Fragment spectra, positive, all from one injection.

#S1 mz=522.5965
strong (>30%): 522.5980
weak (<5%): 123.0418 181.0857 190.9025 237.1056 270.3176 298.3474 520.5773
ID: Best ion formula, uncertain: C36H76N+. Retention 629 s.

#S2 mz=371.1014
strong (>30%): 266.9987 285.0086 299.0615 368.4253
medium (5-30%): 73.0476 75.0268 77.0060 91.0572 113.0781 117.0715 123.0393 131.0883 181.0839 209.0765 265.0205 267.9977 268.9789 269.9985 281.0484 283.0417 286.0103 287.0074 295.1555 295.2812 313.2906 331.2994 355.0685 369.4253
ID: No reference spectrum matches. No confident formula. Retention 554 s.

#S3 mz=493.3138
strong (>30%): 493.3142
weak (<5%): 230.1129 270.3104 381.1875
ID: Best ion formula, uncertain: C26H46NaO7+. Retention 426 s.
Annotated peaks: m/z 493.3142 precursor | m/z 381.1875 C18H30NaO7+ loss of C8H16

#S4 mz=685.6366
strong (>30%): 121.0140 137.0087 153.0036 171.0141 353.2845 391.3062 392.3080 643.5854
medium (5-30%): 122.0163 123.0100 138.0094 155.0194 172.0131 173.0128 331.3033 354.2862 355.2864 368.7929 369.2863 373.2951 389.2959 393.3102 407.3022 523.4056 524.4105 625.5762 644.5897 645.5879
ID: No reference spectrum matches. Formula candidates: C42H85O6+ (41% of fragment height). Retention 508 s.

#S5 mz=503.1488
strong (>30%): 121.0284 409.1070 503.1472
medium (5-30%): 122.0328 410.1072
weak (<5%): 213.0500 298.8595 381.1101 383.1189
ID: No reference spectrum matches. Formula candidates: C24H27N2O8S+ (95% of fragment height). Retention 406 s.

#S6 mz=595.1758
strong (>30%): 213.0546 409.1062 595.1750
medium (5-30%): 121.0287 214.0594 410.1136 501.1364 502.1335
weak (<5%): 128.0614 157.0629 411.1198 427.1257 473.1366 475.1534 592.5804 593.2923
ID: Best ion formula, uncertain: C38H27O7+. Retention 443 s.
Annotated peaks: m/z 595.1750 precursor | m/z 410.1136 C26H18O5+• | m/z 409.1062 C26H17O5+ loss of C12H10O2 | m/z 213.0546 C13H9O3+ | m/z 121.0287 C7H5O2+

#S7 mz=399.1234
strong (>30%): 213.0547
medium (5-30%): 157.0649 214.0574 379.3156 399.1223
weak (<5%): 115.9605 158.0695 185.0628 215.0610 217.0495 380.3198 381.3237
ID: C25H19O5+; most likely C25H18O5 as [M+H]+. No structure assigned. Likely class: Benzene and substituted derivatives. Retention 380 s.
Ranked candidates for C25H18O5 [M+H]+: 0.17 bis[4-(4-hydroxyphenoxy)phenyl]methanone, O=C(c1ccc(Oc2ccc(O)cc2)cc1)c1ccc(Oc2ccc(O)cc2)cc1 | 0.08 bis[4-hydroxy-2-(4-hydroxyphenyl)phenyl]methanone, O=C(c1ccc(O)cc1-c1ccc(O)cc1)c1ccc(O)cc1-c1ccc(O)cc1 | 0.07 bis[4-(3-hydroxyphenoxy)phenyl]methanone, O=C(c1ccc(Oc2cccc(O)c2)cc1)c1ccc(Oc2cccc(O)c2)cc1 | 0.68 not listed
Annotated peaks: m/z 399.1223 precursor | m/z 213.0547 C13H9O3+ loss of C12H10O2 | m/z 157.0649 C11H9O+

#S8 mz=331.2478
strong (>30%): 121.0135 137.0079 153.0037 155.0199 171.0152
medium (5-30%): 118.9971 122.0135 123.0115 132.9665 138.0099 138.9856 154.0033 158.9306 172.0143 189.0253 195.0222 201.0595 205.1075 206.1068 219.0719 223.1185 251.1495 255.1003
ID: Best ion formula, uncertain: C18H35O5+. This ion alone may not settle the call. Some main peaks are unassigned, so the spectrum may be mixed. Retention 296 s.

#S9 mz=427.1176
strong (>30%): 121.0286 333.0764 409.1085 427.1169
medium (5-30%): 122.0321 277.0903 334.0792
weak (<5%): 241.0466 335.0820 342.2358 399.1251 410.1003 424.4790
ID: Best ion formula, uncertain: C26H19O6+. Retention 380 s.
Annotated peaks: m/z 427.1169 precursor | m/z 409.1085 C26H17O5+ loss of H2O | m/z 333.0764 C20H13O5+ loss of C6H6O | m/z 121.0286 C7H5O2+

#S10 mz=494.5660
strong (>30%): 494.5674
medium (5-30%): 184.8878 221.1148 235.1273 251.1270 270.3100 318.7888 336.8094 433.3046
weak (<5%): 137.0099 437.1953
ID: Best ion formula, uncertain: C34H72N+. This scan alone may not settle the call. Retention 589 s.

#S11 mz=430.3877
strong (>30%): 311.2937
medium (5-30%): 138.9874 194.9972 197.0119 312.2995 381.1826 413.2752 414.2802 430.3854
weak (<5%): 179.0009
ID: [M]+ of C25H52NO4; a weak lead is bis(2-hydroxyethyl)-methyl-(2-octadecanoyloxyethyl)azanium, CCCCCCCCCCCCCCCCCC(=O)OCC[N+](C)(CCO)CCO or something close to it. This scan alone may not settle the call. Retention 460 s.
Ranked candidates: 0.51 bis(2-hydroxyethyl)-methyl-(2-octadecanoyloxyethyl)azanium, CCCCCCCCCCCCCCCCCC(=O)OCC[N+](C)(CCO)CCO as [M]+ | 0.03 2-(2-prop-2-enoxyethoxy)ethyl octadecanoate, C=CCOCCOCCOC(=O)CCCCCCCCCCCCCCCCC as [M+NH4]+ | 0.03 2-[2-[2-(methylamino)ethoxy]ethoxy]ethyl octadecanoate, CCCCCCCCCCCCCCCCCC(=O)OCCOCCOCCNC as [M+H]+ | 0.43 not listed
Annotated peaks: m/z 430.3854 precursor | m/z 311.2937 C20H39O2+ loss of C5H13NO2

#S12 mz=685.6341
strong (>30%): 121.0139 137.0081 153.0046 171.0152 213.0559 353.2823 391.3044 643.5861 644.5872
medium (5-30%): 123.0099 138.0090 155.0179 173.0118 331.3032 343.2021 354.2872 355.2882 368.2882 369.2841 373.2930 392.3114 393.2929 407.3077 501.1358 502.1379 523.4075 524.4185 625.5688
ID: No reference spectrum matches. Formula candidates: C42H85O6+ (45% of fragment height). Top candidate: [M+H]+ of C42H84O6. Assuming C42H85O6+: main product ions: 643.5861 C39H79O6+, 391.3044 C21H43O6+, 137.0081 C3H5O6+, 121.0139 C3H5O5+. Precursor loses C3H6 to 643.5861. Retention 477 s.

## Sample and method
MS platform: maXis
Run type: blank
Method: C18 positive ESI maXis
Data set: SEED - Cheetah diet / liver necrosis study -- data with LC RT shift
